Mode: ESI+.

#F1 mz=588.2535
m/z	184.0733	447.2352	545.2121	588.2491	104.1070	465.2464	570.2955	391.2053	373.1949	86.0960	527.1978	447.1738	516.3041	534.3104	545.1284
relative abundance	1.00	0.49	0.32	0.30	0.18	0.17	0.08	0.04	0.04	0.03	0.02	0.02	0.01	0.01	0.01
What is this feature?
Ion formula probably C25H44NNaO11P+. Another ion of the same compound would help confirm this. RT 725 s.
Peak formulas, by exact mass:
  104.1070 C5H14NO+
  545.2121 C23H39NaO11P+ (loss of C2H5N)
  588.2491 C25H44NNaO11P+ precursor

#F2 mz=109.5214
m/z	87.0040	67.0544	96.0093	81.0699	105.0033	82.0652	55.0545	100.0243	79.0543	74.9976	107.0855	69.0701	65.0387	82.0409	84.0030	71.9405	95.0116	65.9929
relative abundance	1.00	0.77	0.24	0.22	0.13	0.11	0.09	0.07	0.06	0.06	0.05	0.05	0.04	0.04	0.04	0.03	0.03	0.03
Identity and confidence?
Not annotated. RT 726 s.

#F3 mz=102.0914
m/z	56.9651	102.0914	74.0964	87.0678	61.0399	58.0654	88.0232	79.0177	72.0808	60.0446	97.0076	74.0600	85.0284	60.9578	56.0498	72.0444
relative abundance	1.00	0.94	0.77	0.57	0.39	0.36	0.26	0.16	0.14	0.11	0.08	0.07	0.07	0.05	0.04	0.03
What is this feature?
Ion formula C5H12NO+; adduct and structure open. RT 727 s.
Peak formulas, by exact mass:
  56.0498 C3H6N+ (loss of C2H6O)
  58.0654 C3H8N+ (loss of C2H4O)
  60.0446 C2H6NO+ (loss of C3H6)
  72.0808 C4H10N+ (loss of CH2O)
  74.0600 C3H8NO+ (loss of C2H4)
  74.0964 C4H12N+ (loss of CO)
  102.0914 C5H12NO+ precursor

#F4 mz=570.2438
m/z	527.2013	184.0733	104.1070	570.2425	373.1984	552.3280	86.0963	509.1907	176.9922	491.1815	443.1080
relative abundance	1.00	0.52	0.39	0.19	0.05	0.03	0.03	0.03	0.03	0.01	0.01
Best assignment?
Fragments with one fitting formula: 104.1070 C5H14NO+. Ranked ion formulas (unconfirmed): C25H42NNaO10P+ 0.22; C29H36N3O9+ 0.11. RT 733 s.

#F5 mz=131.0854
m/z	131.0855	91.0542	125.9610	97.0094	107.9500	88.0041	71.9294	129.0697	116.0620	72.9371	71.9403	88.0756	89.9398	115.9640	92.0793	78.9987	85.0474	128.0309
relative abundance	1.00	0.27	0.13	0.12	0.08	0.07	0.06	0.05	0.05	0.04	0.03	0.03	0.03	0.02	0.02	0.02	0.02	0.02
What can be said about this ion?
Ion formula probably C10H11+. RT 735 s.

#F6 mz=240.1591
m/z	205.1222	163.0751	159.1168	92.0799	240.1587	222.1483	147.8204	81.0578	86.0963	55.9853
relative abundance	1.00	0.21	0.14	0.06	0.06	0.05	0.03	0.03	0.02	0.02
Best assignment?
[M+NH4]+ of C13H18O3, probably 2-Hydroxyibuprofen, CC(C(=O)O)c1ccc(CC(C)(C)O)cc1. Class: Phenylpropanoic acids. RT 735 s.
Peak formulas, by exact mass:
  159.1168 C12H15+ (loss of CH7NO3)
  163.0751 C10H11O2+ (*Cc1ccc(C(C)C(=O)O)cc1)
  205.1222 C13H17O2+ (loss of H2O + NH3)
  222.1483 C13H20NO2+ (loss of H2O)
  240.1587 C13H22NO3+ precursor
Ranked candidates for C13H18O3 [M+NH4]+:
  79% 2-Hydroxyibuprofen, CC(C(=O)O)c1ccc(CC(C)(C)O)cc1
  21% none of these

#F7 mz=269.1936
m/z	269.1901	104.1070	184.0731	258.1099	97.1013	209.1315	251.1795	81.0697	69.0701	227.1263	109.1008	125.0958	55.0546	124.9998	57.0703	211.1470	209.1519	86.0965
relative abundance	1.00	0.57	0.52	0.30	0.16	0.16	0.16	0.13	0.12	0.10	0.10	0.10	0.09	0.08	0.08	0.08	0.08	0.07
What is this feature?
Fragments with one fitting formula: 125.0958 C8H13O+, 109.1008 C8H13+, 104.1070 C5H14NO+, 97.1013 C7H13+, 86.0965 C5H12N+, 81.0697 C6H9+, 69.0701 C5H9+, 57.0703 C4H9+, 55.0546 C4H7+. RT 737 s.

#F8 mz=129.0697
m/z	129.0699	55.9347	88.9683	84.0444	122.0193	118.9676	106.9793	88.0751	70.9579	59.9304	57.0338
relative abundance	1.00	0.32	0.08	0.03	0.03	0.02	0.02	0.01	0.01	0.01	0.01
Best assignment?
Ion formula C10H9+; adduct and structure open. Another ion of the same compound would help confirm this. RT 737 s.

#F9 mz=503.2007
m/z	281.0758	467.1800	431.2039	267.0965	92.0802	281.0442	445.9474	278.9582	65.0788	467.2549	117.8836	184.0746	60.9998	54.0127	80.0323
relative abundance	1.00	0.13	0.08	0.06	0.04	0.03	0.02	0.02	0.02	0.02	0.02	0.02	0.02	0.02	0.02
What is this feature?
Losses from the precursor: 2 H2O to 467.1800. RT 738 s.

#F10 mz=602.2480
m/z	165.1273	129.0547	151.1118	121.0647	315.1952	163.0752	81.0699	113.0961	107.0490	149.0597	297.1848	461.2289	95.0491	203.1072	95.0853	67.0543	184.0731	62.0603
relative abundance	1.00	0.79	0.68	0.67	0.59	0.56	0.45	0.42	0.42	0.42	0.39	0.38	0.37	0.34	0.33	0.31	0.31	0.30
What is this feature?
Losses from the precursor: C2H8NO4P to 461.2289. Fragments with one fitting formula: 165.1273 C11H17O+, 151.1118 C10H15O+, 129.0547 C6H9O3+, 121.0647 C8H9O+, 113.0961 C7H13O+, 107.0490 C7H7O+, 95.0853 C7H11+, 95.0491 C6H7O+, 81.0699 C6H9+, 67.0543 C5H7+, 62.0603 C2H8NO+. RT 739 s.

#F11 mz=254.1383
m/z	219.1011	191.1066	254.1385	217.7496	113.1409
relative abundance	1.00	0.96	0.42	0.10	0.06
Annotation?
Ion formula probably C13H20NO4+. RT 740 s.
Peak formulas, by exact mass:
  191.1066 C12H15O2+ (loss of CH5NO2)
  219.1011 C13H15O3+ (loss of H2O + NH3)
  254.1385 C13H20NO4+ precursor

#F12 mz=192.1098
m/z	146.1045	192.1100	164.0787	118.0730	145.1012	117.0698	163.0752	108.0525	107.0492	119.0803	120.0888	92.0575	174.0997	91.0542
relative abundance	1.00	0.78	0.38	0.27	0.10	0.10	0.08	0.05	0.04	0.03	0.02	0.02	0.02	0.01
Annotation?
Ion formula C12H15O2+; adduct and structure open. What was isolated is the M+1 isotope of that ion. RT 740 s.

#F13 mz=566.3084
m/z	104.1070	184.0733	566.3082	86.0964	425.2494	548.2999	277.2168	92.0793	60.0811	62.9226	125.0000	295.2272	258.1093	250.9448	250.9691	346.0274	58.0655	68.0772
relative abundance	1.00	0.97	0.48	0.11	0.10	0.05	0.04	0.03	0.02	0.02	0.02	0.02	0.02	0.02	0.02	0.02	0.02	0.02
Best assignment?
Ion formula probably C26H49NO10P+. RT 744 s.
Peak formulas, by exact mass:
  86.0964 C5H12N+
  104.1070 C5H14NO+
  184.0733 C5H15NO4P+
  277.2168 C18H29O2+
  548.2999 C26H47NO9P+ (loss of H2O)
  566.3082 C26H49NO10P+ precursor

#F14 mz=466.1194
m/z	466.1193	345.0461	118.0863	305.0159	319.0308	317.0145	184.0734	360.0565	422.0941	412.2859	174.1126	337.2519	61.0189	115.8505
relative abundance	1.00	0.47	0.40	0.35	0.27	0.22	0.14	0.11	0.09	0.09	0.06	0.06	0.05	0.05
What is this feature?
Fragments with one fitting formula: 174.1126 C8H16NO3+, 118.0863 C5H12NO2+. Ranked ion formulas (unconfirmed): C18H28NO9S2+ 0.12. RT 744 s.

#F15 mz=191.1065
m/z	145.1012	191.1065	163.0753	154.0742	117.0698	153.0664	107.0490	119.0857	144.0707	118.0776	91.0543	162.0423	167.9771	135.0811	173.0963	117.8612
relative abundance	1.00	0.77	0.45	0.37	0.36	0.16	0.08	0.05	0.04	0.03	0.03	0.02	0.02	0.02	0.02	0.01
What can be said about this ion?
Ion C12H15O2+, likely [M+H]+ of C12H14O2; structure open. RT 748 s.
Peak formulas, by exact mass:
  107.0490 C7H7O+ (loss of C5H8O)
  117.0698 C9H9+ (loss of C3H6O2)
  119.0857 C9H11+ (loss of C3H4O2)
  145.1012 C11H13+ (loss of CH2O2)
  163.0753 C10H11O2+ (loss of C2H4)
  191.1065 C12H15O2+ precursor

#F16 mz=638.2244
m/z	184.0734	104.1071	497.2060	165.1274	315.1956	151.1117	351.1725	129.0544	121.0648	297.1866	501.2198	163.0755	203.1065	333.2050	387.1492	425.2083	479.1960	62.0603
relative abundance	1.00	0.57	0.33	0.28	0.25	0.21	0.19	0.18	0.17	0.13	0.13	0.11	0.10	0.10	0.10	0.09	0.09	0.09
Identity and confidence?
Losses from the precursor: C2H8NO4P to 497.2060. Fragments with one fitting formula: 165.1274 C11H17O+, 151.1117 C10H15O+, 129.0544 C6H9O3+, 121.0648 C8H9O+, 104.1071 C5H14NO+, 62.0603 C2H8NO+. RT 749 s.

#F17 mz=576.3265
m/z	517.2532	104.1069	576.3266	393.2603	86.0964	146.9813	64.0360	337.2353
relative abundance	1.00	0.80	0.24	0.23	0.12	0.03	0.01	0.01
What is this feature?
Ion C26H52NNaO9P+, likely [M+Na]+ of C26H52NO9P; structure open. Class: Glycerophospholipids. RT 750 s.
Peak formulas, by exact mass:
  86.0964 C5H12N+
  104.1069 C5H14NO+
  393.2603 C21H38NaO5+ (loss of C5H14NO4P)
  517.2532 C23H43NaO9P+ (loss of C3H9N)
  576.3266 C26H52NNaO9P+ precursor
Ranked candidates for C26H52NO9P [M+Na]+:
  6% CC(=O)OC(COCCCCCCCCCCCCCCCC(=O)O)COP(=O)([O-])OCC[N+](C)(C)C
  94% none of these

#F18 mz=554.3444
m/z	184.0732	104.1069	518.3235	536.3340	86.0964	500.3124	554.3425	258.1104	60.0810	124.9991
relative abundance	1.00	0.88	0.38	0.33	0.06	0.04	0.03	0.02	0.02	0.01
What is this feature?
Tentatively the lipid PC 18:0;O (C26H52NO9P, [M+H]+). RT 751 s.
Peak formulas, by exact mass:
  86.0964 C5H12N+
  104.1069 C5H14NO+
  184.0732 C5H15NO4P+
  500.3124 C26H47NO6P+ (loss of 3 H2O)
  518.3235 C26H49NO7P+ (loss of 2 H2O)
  536.3340 C26H51NO8P+ (loss of H2O)
  554.3425 C26H53NO9P+ precursor

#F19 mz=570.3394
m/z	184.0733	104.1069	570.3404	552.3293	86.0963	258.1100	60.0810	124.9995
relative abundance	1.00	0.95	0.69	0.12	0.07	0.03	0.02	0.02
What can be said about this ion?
Tentatively the lipid LPC 18:1;O3 (C26H52NO10P, [M+H]+). RT 754 s.
Peak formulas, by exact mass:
  86.0963 C5H12N+
  104.1069 C5H14NO+
  184.0733 C5H15NO4P+
  552.3293 C26H51NO9P+ (loss of H2O)
  570.3404 C26H53NO10P+ precursor

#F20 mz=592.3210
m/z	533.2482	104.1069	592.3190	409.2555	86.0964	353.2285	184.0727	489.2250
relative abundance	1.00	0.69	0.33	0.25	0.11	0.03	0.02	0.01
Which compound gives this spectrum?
Ion formula probably C26H52NNaO10P+. Class: Glycerophospholipids. RT 755 s.
Peak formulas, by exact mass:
  86.0964 C5H12N+
  104.1069 C5H14NO+
  409.2555 C21H38NaO6+ (loss of C5H14NO4P)
  533.2482 C23H43NaO10P+ (loss of C3H9N)
  592.3190 C26H52NNaO10P+ precursor

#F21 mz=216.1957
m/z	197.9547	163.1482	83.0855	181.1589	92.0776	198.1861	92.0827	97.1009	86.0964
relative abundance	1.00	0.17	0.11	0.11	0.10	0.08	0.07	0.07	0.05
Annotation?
Ion formula probably C12H26NO2+. Much of the strong signal is not assigned to this ion. RT 756 s.

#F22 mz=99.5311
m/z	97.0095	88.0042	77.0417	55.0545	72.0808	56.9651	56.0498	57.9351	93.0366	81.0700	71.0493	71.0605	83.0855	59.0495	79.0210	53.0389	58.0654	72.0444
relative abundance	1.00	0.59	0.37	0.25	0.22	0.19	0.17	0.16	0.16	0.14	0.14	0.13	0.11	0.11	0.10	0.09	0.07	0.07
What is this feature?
No annotation. RT 758 s.

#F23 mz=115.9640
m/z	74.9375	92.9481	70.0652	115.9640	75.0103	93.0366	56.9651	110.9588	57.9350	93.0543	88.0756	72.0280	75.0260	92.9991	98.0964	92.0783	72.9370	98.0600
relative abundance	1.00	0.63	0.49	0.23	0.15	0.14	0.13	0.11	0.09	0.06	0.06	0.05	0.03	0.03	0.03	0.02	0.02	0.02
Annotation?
Likely inorganic or metal-containing ion. RT 759 s.

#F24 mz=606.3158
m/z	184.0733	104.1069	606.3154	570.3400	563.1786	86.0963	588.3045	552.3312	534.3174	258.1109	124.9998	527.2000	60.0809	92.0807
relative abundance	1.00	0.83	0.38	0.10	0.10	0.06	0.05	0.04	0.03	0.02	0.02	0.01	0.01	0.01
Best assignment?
Losses from the precursor: HCl to 570.3400. Fragments with one fitting formula: 104.1069 C5H14NO+, 86.0963 C5H12N+. RT 761 s.

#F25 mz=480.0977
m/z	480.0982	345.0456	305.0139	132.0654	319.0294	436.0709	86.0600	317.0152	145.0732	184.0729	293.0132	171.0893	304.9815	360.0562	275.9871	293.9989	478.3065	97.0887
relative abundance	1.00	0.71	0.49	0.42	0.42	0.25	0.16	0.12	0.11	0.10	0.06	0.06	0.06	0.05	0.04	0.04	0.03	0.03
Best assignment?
Fragments with one fitting formula: 132.0654 C5H10NO3+, 86.0600 C4H8NO+. RT 761 s.

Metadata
Species: Homo sapiens
Sample: method: LC-MS/MS positive, data-dependent MS2 setting IE1; material: plasma
Title: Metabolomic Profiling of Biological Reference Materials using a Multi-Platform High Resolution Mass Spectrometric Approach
